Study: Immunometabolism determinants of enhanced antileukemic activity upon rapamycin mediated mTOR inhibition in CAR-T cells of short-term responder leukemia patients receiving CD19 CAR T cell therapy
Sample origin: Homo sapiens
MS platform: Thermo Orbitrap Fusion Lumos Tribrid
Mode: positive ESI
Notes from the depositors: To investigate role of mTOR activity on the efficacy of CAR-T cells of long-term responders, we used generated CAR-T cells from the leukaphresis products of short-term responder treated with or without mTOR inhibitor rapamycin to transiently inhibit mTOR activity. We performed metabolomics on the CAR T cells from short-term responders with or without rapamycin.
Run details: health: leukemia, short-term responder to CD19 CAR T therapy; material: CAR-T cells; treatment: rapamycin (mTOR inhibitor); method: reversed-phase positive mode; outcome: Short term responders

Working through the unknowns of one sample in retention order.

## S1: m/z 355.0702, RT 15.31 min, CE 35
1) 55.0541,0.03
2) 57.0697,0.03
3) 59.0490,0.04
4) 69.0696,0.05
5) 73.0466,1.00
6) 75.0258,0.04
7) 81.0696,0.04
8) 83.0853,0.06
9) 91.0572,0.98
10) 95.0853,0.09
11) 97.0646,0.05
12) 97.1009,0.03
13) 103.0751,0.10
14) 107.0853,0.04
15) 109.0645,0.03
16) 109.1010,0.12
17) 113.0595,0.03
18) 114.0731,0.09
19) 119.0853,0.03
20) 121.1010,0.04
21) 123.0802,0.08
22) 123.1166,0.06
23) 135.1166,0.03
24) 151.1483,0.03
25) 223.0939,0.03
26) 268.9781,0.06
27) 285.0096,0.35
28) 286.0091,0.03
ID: Reads as siloxane background ion. Confidence 0.95.

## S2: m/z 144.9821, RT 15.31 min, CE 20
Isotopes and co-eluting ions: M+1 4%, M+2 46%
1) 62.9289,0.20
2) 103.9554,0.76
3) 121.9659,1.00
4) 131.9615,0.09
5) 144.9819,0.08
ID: Reads as inorganic or metal-containing ion. Confidence 0.80.

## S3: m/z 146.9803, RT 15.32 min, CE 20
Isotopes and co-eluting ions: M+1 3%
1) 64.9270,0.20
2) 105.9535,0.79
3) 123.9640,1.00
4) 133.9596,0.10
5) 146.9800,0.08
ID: Reads as inorganic or metal-containing ion. Confidence 0.80.

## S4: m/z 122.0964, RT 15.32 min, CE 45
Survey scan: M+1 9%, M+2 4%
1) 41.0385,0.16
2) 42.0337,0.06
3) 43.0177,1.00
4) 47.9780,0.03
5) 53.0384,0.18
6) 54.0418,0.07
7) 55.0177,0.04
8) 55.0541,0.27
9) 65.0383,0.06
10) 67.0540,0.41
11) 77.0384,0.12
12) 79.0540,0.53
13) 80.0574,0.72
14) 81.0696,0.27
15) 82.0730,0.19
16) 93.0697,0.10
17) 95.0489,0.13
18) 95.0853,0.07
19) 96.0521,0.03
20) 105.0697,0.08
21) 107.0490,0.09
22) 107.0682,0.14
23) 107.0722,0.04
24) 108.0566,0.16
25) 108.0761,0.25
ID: Best ion formula, uncertain: C8H12N+. Much of the strong signal is not assigned to this ion.

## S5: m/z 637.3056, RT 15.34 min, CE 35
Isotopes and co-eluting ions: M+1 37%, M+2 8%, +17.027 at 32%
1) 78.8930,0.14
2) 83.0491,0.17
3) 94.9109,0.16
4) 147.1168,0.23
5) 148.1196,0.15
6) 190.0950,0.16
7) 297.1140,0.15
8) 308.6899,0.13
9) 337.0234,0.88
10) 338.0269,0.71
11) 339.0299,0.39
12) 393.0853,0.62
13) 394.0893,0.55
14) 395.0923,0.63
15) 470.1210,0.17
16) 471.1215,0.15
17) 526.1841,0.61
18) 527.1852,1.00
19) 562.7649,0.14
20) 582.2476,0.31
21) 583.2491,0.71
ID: Fragments with one fitting formula: 147.1168 C11H15+, 83.0491 C5H7O+.

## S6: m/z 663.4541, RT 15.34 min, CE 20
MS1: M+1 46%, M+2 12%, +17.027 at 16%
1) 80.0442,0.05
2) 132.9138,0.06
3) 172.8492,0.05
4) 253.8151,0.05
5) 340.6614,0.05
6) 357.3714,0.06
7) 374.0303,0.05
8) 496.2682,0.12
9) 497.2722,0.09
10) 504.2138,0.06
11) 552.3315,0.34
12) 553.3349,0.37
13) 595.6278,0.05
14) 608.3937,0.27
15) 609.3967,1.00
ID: Composition C42H64O4P+; not identified further. This scan alone may not settle the call. Much of the strong signal is not assigned to this ion.

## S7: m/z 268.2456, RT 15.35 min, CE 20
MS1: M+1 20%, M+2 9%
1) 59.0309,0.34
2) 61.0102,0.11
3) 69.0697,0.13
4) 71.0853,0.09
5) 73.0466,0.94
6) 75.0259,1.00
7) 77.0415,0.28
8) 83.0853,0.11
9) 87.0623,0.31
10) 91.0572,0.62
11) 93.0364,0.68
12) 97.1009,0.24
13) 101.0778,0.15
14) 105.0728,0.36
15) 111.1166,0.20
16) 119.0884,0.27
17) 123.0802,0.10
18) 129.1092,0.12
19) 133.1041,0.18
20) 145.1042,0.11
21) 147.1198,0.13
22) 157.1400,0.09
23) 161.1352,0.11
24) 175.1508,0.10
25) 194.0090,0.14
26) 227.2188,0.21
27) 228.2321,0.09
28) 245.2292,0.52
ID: Not annotated.

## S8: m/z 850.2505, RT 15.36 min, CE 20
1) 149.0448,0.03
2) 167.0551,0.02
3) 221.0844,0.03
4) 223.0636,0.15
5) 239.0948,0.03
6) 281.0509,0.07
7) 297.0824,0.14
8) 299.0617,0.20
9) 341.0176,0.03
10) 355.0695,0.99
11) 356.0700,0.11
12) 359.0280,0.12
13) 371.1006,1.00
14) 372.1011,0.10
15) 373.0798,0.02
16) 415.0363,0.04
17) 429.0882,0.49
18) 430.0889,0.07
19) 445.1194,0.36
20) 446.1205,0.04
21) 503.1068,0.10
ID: Reads as siloxane background ion. Confidence 0.95.

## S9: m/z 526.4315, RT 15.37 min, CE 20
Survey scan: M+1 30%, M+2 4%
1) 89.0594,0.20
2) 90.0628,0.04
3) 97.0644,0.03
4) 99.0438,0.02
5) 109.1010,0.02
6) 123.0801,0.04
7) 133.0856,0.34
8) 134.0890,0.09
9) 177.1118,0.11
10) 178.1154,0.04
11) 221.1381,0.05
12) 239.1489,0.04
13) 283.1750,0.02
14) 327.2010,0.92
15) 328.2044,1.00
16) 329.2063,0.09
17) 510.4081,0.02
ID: Ion C27H60NO8+, likely [M+NH4]+ of C27H56O8; structure open. Class: Organooxygen compounds. Confidence 0.88.
Candidates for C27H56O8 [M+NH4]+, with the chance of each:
- 18% CCCCCCCCCCCCCOCCOCCOCCOCCOCCOCCOCCO
- 6% CCCCCCCCCCCC(C)OCCOCCOCCOCCOCCOCCOCCO (in silico)
- 76% none of these
Peak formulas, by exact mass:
- 123.0801 = C8H11O+
- 327.2010 = C14H31O8+

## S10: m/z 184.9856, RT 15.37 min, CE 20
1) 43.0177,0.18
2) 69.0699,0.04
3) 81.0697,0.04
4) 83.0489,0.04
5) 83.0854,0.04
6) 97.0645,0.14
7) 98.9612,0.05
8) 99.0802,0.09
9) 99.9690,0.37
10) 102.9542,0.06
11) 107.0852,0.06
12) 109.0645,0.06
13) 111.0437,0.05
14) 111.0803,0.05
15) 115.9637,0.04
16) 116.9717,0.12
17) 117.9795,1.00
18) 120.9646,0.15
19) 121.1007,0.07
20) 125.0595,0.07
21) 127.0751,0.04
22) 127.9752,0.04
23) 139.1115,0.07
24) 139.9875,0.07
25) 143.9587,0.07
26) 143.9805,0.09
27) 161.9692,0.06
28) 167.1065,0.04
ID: Reads as inorganic or metal-containing ion. This scan alone may not settle the call. Confidence 0.78.

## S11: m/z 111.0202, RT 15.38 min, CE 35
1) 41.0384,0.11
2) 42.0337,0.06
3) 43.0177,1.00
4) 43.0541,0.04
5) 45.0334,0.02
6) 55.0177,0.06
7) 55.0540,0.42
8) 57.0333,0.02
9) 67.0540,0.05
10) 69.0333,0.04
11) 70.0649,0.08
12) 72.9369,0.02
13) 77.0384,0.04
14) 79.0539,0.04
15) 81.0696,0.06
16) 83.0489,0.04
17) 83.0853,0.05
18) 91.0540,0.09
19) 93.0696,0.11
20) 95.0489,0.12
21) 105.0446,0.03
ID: Fragments with one fitting formula: 55.0177 C3H3O+, 43.0177 C2H3O+.

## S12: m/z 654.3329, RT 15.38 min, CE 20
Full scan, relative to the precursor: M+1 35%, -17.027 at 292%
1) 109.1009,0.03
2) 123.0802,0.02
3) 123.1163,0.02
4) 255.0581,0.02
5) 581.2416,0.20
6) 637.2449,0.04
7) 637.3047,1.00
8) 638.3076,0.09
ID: Ranked ion formulas (unconfirmed): C42H44N3O4+, score 0.68. Top candidate: [M+NH4]+ of C42H40N2O4. If C42H44N3O4+: fragments: 637.3047 C42H41N2O4+, 581.2416 C38H33N2O4+. Neutral losses: NH3 to 637.3047.

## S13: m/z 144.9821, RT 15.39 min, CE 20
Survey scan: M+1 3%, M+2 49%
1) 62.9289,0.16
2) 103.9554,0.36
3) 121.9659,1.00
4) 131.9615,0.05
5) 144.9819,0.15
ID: Reads as inorganic or metal-containing ion. Confidence 0.80.

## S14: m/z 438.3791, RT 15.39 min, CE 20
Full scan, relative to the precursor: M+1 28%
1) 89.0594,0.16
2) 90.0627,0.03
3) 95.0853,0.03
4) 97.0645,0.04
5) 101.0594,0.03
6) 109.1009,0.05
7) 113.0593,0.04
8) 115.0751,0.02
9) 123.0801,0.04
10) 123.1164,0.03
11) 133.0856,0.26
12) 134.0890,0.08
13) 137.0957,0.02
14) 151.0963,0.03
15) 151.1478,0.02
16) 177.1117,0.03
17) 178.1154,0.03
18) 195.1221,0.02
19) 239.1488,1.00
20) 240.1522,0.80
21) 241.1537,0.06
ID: Ion C23H52NO6+, likely [M+NH4]+ of C23H48O6; structure open. Class: Organooxygen compounds. Confidence 0.89.
Candidates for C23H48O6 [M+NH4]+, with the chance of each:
- 16% 2-[2-[2-[2-(2-tridecoxyethoxy)ethoxy]ethoxy]ethoxy]ethanol, CCCCCCCCCCCCCOCCOCCOCCOCCOCCO
- 12% CCCCCCCCCCCC(C)OCCOCCOCCOCCOCCO (in silico)
- 72% none of these
Peak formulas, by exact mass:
- 97.0645 = C6H9O+
- 109.1009 = C8H13+
- 123.0801 = C8H11O+
- 239.1488 = C10H23O6+

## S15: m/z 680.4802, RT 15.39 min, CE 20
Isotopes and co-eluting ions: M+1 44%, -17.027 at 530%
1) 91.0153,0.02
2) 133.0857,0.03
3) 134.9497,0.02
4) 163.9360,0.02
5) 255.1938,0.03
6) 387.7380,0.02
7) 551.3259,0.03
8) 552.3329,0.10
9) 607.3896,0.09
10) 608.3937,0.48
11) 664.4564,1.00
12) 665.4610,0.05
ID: Best ion formula, uncertain: C42H67NO4P+. This ion alone may not settle the call.
